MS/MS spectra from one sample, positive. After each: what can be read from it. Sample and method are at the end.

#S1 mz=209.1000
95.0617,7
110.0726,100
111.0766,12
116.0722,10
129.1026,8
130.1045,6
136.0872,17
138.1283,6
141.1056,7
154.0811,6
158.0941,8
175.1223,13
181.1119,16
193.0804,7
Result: By mass alone: 129.1026 C6H13N2O+. tR 1.0 min.

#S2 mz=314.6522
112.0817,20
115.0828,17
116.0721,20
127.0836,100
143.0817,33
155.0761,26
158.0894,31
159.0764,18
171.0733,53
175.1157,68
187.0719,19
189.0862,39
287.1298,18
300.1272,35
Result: No confident match or formula. tR 1.0 min.

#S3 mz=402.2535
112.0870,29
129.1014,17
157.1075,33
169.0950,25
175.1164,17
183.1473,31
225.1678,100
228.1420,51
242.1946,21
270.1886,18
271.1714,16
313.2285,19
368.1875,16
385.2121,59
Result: By mass alone: 157.1075 C6H13N4O+. tR 1.0 min.

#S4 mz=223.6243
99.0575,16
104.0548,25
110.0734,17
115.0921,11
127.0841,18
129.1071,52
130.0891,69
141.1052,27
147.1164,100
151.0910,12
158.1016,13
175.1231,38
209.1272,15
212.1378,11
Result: No confident match or formula. tR 1.1 min.

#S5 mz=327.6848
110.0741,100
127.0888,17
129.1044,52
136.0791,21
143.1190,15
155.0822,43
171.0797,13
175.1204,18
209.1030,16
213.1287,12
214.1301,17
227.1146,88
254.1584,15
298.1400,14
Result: Unassigned. tR 1.3 min.

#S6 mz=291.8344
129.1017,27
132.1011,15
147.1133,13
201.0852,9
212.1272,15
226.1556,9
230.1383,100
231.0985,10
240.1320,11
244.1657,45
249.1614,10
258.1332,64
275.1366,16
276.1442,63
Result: No annotation. tR 1.8 min.

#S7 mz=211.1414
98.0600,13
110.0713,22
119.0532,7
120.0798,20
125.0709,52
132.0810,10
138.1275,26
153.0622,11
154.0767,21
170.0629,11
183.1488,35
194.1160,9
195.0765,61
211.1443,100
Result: Composition C11H19N2O2+; not identified further. tR 2.0 min.

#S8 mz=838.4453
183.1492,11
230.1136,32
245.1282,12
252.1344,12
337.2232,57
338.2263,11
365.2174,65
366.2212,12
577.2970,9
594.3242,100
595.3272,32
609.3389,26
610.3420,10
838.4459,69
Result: Tentatively CCC(C)C(NC(=O)C1CCCN1C(=O)CNC(=O)C1CCCN1C(=O)C(Cc1ccccc1)NC(=O)C1CCCN1)C(=O)N1CCCC1C(=O)NC(CC(N)=O)C(=O)O or a related isomer (C41H59N9O10, [M+H]+). Likely class: Peptidomimetics. tR 4.6 min.
Peak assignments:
- 838.4459 C41H60N9O10+ precursor
- 252.1344 C12H18N3O3+
- 245.1282 C14H17N2O2+
- 183.1492 C10H19N2O+
Structure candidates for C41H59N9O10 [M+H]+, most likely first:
- 0.52 CCC(C)C(NC(=O)C1CCCN1C(=O)CNC(=O)C1CCCN1C(=O)C(Cc1ccccc1)NC(=O)C1CCCN1)C(=O)N1CCCC1C(=O)NC(CC(N)=O)C(=O)O
- 0.05 CC(C)CC(NC(=O)C1CCCN1C(=O)CNC(=O)C1CCCN1C(=O)C(Cc1ccccc1)NC(=O)C1CCCN1)C(=O)N1CCCC1C(=O)NC(CC(N)=O)C(=O)O (in silico)
- 0.43 other

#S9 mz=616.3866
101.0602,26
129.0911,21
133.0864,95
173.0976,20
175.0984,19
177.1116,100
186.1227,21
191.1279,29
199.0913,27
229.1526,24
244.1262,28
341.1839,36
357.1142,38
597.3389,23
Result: By mass alone: 133.0864 C6H13O3+, 101.0602 C5H9O2+. Possible markers: 133.0864 (polyethylene glycol unit). tR 6.5 min.

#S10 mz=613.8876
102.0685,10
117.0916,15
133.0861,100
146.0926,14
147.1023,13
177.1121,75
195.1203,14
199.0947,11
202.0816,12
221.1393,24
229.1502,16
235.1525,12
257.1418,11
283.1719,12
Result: By mass alone: 147.1023 C7H15O3+, 133.0861 C6H13O3+, 117.0916 C6H13O2+. Possible markers: 133.0861 (polyethylene glycol unit). tR 6.5 min.

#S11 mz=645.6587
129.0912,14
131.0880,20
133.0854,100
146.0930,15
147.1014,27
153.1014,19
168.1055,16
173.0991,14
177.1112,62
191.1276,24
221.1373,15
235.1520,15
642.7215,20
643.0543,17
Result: By mass alone: 129.0912 C7H13O2+. tR 7.0 min.

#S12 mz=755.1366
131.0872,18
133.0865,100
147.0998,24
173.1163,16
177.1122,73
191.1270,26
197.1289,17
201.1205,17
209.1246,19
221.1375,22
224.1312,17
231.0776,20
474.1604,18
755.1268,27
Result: By mass alone: 133.0865 C6H13O3+. Possible markers: 133.0865 (polyethylene glycol unit). tR 7.3 min.

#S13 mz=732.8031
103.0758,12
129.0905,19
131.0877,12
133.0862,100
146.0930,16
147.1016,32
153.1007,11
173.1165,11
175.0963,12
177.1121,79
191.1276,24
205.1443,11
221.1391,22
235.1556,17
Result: By mass alone: 133.0862 C6H13O3+, 103.0758 C5H11O2+. Possible markers: 133.0862 (polyethylene glycol unit). tR 7.3 min.

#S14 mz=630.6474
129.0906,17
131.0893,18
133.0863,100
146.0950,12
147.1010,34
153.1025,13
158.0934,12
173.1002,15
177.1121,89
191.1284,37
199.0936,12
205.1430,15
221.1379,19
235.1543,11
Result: By mass alone: 153.1025 C8H13N2O+, 133.0863 C6H13O3+. Possible markers: 133.0863 (polyethylene glycol unit). tR 7.3 min.

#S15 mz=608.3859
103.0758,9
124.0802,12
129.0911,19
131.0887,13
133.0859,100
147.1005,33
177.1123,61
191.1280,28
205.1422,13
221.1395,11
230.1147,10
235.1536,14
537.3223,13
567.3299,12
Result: Likely HO-PEG13-OH, OCCOCCOCCOCCOCCOCCOCCOCCOCCOCCOCCOCCOCCO (C26H54O14, [M+NH4]+). Likely class: Organooxygen compounds. tR 7.4 min.
Peak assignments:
- 235.1536 C11H23O5+
- 221.1395 C13H19NO2+•
- 205.1422 C10H21O4+
- 191.1280 C9H19O4+
- 177.1123 C8H17O4+ (*CCOCCOCCOCCO)
- 147.1005 C7H15O3+
- 133.0859 C6H13O3+ (*CCOCCOCCO)
- 129.0911 C7H13O2+
- 103.0758 C5H11O2+
Structure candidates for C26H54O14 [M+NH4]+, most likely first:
- 0.83 HO-PEG13-OH, OCCOCCOCCOCCOCCOCCOCCOCCOCCOCCOCCOCCOCCO
- 0.17 other

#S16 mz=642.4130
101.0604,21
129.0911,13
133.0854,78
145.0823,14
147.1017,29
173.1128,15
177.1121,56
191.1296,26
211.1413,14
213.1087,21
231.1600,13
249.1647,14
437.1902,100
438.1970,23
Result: By mass alone: 147.1017 C7H15O3+, 129.0911 C7H13O2+, 101.0604 C5H9O2+. tR 7.6 min.

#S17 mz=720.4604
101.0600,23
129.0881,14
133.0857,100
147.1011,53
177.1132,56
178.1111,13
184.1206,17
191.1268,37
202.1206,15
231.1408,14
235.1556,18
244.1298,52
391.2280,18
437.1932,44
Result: By mass alone: 101.0600 C5H9O2+. tR 7.6 min.

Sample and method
Species: Cutibacterium acnes
Instrument: maXis
Preparation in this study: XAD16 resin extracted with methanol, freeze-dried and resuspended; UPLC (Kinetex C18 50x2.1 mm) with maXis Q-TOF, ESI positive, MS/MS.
Material: culture XAD16 extract
Extract: methanol-water (4:1)
Treatment: monoculture
Medium: BHI with XAD16
Setting: anaerobic
Method: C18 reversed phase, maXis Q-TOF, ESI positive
Strain: KPA171202
Data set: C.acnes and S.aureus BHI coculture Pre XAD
